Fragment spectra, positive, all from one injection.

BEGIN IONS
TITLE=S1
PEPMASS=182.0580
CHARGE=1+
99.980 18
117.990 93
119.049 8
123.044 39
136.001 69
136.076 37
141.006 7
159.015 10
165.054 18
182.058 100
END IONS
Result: Low-mass fragments fit 123.044 C7H7O2+. It comes off at 20 s.

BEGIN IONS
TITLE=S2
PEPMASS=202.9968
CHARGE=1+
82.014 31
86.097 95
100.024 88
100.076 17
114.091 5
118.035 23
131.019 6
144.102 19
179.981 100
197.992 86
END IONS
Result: Unassigned. It comes off at 25 s.

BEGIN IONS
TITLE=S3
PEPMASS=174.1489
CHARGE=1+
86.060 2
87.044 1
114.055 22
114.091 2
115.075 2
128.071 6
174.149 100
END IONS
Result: Tentative composition C9H20NO2+. It comes off at 24 s.

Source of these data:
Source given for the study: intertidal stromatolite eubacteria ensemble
Acquired on: Q Exactive
Preparation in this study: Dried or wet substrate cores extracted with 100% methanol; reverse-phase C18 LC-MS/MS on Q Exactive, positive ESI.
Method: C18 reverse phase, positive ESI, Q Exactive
Setting: Middle of pool
Time: day 2
Core depth: bottom
Material: stromatolite substrate core
Extract: methanol (100%)
Title: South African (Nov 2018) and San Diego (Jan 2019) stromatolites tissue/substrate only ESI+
